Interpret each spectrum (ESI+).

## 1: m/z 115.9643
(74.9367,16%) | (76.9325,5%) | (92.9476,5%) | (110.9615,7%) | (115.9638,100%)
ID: Likely inorganic or metal-containing ion. Confidence 0.65. Observed at 11.1 min.

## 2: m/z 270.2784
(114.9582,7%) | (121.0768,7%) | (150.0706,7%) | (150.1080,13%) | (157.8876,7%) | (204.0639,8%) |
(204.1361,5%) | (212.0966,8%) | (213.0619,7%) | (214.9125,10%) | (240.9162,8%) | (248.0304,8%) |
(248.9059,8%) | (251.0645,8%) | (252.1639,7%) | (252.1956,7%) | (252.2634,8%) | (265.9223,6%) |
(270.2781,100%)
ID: Best ion formula, uncertain: C17H36NO+. This scan alone may not settle the call. Observed at 10.8 min.

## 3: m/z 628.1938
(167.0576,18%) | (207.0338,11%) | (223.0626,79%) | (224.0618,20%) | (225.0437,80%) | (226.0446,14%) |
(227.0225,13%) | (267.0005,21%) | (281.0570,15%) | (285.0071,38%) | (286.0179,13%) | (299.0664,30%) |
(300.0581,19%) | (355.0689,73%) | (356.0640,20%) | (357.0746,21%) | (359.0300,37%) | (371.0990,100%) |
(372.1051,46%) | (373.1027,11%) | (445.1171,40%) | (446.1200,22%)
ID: Likely siloxane background ion. Confidence 0.95. Observed at 11.1 min.

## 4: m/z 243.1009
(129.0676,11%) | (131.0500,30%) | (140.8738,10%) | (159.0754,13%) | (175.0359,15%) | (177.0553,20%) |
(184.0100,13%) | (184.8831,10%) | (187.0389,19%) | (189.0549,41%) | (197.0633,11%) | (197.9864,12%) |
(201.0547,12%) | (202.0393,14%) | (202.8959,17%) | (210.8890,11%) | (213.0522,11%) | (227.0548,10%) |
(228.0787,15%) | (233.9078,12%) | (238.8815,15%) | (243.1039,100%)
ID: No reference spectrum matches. No formula scored well. Mass differences fit C3H6 to 201.0547, C4H8 to 187.0389. Observed at 10.7 min.

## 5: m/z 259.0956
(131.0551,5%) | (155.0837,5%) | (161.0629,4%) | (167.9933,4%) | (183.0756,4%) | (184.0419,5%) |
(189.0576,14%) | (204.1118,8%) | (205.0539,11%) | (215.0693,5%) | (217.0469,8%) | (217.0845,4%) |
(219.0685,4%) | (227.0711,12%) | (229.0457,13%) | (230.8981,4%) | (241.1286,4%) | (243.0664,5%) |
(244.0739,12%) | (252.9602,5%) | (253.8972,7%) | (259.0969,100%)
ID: Best ion formula, uncertain: C15H15O4+. Observed at 11.0 min.

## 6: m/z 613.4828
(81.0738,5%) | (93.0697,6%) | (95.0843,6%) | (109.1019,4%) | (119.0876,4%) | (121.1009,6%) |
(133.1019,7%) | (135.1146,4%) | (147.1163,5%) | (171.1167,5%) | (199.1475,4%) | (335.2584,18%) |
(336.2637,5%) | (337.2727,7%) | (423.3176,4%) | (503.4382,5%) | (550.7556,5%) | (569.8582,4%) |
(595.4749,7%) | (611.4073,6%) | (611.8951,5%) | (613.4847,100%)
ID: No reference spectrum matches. No formula scored well. By mass alone: 171.1167 C13H15+, 147.1163 C11H15+, 121.1009 C9H13+, 93.0697 C7H9+. Observed at 11.2 min.

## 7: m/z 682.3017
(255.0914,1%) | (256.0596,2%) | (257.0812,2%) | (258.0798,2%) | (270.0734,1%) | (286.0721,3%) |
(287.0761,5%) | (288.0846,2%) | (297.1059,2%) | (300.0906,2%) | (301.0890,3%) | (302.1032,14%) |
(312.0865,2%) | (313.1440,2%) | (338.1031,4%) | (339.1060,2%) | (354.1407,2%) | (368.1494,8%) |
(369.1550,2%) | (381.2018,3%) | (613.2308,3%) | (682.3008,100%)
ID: Best ion formula, uncertain: C40H44NO9+. Confidence 0.58. Observed at 10.7 min.
Annotated peaks: 256.0596: C14H10NO4+; 257.0812: C15H13O4+; 270.0734: C12H14O7+•; 287.0761: C12H15O8+; 288.0846: C15H14NO5+; 312.0865: C17H14NO5+; 313.1440: C22H19NO+•; 354.1407: C28H18+•; 368.1494: C21H22NO5+; 613.2308: C35H35NO9+•; 682.3008: C40H44NO9+ precursor
Structure candidates for C40H43NO9 [M+H]+, most likely first: 0.20 C=CC(C)(C)c1cc2c(O)c3c(c(C(C)(C)C=C)c2oc1=O)OC(C)(C)CC3c1c(OC)cc(O)c2c(=O)c3ccc(OC)c(OC)c3[nH]c12; 0.80 not listed

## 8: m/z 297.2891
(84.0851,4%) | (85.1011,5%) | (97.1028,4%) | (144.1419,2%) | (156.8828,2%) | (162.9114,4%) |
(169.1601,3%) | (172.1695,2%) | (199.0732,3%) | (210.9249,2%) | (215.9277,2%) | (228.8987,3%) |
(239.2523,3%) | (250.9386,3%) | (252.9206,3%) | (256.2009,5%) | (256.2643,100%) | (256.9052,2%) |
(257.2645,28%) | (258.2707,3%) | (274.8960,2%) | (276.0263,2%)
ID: Ion formula C18H37N2O+; adduct and structure open. This scan alone may not settle the call. Observed at 10.6 min.

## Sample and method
Organism or sample type: Citrus sinensis
Mass spectrometer: maXis 4G
Preparation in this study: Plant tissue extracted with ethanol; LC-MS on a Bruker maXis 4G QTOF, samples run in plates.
Material: Roots
Hlb disease rating: 1.5
Strain: Parson Brown
Health: Survivor
Genotype: rootstock: Sour Orange
Study: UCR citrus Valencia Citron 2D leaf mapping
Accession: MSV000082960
